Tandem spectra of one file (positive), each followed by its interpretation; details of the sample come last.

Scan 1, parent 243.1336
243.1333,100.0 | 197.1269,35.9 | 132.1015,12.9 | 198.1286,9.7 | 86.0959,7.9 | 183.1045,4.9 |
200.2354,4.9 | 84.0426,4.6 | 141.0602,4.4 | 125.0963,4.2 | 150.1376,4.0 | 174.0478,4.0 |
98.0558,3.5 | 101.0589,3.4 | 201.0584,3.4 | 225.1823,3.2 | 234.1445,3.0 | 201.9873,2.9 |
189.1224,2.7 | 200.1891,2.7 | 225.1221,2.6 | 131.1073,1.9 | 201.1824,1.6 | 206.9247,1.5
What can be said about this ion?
C11H19N2O4+; most likely C11H18N2O4 as [M+H]+. No structure assigned. Retention 2.2 min.

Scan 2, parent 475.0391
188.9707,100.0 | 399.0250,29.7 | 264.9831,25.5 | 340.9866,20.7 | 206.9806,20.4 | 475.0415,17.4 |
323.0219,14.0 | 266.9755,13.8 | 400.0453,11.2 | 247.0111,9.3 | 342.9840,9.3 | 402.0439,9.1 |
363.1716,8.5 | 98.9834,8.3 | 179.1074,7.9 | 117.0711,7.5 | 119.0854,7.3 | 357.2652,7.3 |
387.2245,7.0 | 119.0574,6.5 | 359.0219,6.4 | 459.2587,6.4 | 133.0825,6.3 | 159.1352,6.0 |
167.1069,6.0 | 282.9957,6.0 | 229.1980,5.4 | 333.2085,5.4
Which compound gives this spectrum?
Small ions: 119.0854 C9H11+, 117.0711 C9H9+. Tentative formulas, best first: C13H20N2O13PS+, score 0.10. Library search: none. Retention 5.3 min.

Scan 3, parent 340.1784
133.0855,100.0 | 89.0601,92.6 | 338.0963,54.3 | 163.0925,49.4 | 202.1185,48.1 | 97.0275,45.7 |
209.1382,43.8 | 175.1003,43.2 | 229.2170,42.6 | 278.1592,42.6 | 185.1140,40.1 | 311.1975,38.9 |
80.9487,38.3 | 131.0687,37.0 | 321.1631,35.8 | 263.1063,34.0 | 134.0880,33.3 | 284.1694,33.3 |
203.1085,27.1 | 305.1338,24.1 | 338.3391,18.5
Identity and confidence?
Ion formula probably C14H30NO6S+. This scan alone may not settle the call. Estimated probability 0.76. Retention 2.9 min.
Peaks: 89.0601: C4H9O2+; 97.0275: C5H5O2+; 133.0855: C6H13O3+; 203.1085: C13H15O2+; 209.1382: C9H21O5+; 278.1592: C12H24NO6+

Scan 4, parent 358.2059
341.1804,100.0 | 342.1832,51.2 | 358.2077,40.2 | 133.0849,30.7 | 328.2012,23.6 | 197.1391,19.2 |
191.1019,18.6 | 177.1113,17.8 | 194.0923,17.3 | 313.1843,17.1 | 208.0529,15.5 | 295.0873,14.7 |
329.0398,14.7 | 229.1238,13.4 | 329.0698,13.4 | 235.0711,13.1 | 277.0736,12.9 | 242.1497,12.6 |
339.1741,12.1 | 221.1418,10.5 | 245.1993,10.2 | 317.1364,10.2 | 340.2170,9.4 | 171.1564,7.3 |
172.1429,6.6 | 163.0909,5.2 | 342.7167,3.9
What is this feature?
C15H28N5O5+; most likely C15H27N5O5 as [M+H]+. No structure assigned. This scan alone may not settle the call. Estimated probability 0.75. Retention 2.2 min.
Peaks: 177.1113: C8H17O4+; 191.1019: C7H15N2O4+; 194.0923: C9H12N3O2+; 197.1391: C9H17N4O+; 242.1497: C11H20N3O3+; 341.1804: C15H25N4O5+; 358.2077: C15H28N5O5+ (precursor)

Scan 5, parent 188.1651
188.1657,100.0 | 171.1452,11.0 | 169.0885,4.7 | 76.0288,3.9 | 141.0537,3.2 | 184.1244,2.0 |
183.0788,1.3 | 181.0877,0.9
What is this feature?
Ion formula probably C10H22NO2+. This scan alone may not settle the call. Retention 3.6 min.

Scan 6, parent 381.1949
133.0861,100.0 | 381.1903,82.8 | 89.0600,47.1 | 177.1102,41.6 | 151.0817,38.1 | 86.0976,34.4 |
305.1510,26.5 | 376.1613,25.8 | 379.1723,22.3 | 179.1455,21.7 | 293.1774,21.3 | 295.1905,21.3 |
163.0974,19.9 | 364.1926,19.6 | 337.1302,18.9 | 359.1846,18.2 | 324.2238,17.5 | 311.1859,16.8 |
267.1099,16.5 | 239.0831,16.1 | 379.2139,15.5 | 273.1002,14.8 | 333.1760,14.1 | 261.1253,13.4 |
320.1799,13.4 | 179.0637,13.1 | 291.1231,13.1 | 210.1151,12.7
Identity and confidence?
Small ions: 89.0600 C4H9O2+, 86.0976 C5H12N+. Formula: undetermined. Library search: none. Retention 3.1 min.

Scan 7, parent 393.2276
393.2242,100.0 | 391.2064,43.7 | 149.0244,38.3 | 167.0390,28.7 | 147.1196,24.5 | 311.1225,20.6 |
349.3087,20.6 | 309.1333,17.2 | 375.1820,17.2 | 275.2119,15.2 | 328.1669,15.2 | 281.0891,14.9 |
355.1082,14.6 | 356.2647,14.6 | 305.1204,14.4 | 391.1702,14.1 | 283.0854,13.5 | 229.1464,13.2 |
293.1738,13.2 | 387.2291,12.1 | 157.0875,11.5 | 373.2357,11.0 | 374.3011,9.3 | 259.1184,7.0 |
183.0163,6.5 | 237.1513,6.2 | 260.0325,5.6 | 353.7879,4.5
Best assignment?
Ion formula probably C20H34NaO6+. This scan alone may not settle the call. Retention 3.8 min.

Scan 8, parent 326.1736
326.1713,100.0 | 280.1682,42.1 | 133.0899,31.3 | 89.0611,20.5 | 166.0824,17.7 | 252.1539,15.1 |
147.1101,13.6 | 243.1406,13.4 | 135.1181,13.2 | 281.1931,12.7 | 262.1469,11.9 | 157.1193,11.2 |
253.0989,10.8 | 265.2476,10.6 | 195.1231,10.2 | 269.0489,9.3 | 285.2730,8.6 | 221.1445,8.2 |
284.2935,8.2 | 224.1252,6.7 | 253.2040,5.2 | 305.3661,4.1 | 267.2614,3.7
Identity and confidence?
Precursor loses CH2O2 to 280.1682. Small ions: 135.1181 C10H15+, 89.0611 C4H9O2+. Tentative formulas, best first: C12H28N3O5S+, score 0.45. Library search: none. Retention 2.0 min.

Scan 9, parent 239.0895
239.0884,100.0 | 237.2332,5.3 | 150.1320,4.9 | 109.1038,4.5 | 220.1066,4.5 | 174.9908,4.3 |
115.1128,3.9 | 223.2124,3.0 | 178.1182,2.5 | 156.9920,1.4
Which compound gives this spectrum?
Ion formula probably C10H16NaO5+. This ion alone may not settle the call. Retention 4.3 min.

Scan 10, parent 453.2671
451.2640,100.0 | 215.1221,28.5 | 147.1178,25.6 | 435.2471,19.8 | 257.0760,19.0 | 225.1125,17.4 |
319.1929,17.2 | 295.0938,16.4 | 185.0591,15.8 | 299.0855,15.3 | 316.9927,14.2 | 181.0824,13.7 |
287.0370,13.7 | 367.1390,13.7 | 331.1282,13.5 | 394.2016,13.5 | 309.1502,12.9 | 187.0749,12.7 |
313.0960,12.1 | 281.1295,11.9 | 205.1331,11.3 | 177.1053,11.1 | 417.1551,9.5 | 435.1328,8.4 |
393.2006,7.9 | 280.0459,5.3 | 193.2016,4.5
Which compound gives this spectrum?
Ion formula probably C21H41O10+. This scan alone may not settle the call. Much of the strong signal is not assigned to this ion. Retention 3.7 min.

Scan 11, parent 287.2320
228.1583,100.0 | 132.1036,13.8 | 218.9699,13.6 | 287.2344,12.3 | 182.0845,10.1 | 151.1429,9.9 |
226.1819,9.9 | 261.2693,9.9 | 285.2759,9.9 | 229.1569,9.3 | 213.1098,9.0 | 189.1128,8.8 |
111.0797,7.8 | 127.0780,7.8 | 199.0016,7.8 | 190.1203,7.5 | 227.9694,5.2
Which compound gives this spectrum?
Precursor loses C3H9N to 228.1583. Tentative formulas, best first: C15H31N2O3+, score 0.24. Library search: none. Retention 2.2 min.

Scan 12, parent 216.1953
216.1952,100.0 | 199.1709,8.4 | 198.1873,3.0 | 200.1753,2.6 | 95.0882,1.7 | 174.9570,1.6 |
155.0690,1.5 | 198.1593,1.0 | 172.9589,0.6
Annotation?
Ion formula C12H26NO2+; adduct and structure open. This scan alone may not settle the call. Retention 4.5 min.

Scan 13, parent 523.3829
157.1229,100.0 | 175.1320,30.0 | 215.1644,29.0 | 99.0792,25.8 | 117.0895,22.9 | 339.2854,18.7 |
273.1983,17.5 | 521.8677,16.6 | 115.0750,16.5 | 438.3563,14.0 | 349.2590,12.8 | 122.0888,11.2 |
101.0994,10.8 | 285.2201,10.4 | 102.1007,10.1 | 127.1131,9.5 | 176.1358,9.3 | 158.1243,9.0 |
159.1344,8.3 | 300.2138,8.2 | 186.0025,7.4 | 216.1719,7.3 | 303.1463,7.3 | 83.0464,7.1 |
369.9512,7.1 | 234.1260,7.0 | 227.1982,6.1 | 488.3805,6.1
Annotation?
Ion formula probably C27H55O9+. Estimated probability 0.87. Retention 5.7 min.
Ranked candidates for C27H56O10 [M+H-H2O]+: PPG (9), CC(O)COC(C)COC(C)COC(C)COC(C)COC(C)COC(C)COC(C)COC(C)CO 0.14; something else 0.86
Peaks: 99.0792: C6H11O+; 115.0750: C6H11O2+; 127.1131: C8H15O+; 157.1229: C9H17O2+; 175.1320: C9H19O3+; 215.1644: C12H23O3+; 285.2201: C20H29O+; 349.2590: C18H37O6+

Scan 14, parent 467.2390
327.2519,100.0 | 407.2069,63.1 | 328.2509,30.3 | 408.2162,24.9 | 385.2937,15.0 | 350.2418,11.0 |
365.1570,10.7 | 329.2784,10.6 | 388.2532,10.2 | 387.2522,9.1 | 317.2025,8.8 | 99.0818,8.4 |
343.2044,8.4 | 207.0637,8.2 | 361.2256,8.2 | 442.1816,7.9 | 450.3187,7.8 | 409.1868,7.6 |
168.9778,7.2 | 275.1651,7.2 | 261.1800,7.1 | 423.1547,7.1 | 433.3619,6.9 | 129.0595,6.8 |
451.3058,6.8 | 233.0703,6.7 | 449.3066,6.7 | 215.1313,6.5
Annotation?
Small ions: 99.0818 C6H11O+. Tentative formulas, best first: C23H35N2O8+, score 0.09. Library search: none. Retention 5.5 min.

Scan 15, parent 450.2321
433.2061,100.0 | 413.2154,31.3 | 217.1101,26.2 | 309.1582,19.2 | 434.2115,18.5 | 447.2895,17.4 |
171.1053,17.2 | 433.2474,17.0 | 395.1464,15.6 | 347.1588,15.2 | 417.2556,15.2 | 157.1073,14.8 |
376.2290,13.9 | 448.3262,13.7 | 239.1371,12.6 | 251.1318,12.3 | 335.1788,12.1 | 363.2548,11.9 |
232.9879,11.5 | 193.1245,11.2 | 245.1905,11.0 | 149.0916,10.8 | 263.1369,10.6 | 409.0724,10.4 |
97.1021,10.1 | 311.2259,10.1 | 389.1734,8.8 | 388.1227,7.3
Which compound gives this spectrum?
Precursor loses NH3 to 433.2061. Small ions: 149.0916 C5H13N2O3+, 97.1021 C7H13+. Formula: undetermined. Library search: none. Retention 4.0 min.

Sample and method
Species: Homo sapiens
MS platform: maXis
Preparation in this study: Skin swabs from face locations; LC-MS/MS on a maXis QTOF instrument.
Time: day 14, 88 hours after use
Treatment: Colgate facial cleanser
Material: facial skin swab
Dataset: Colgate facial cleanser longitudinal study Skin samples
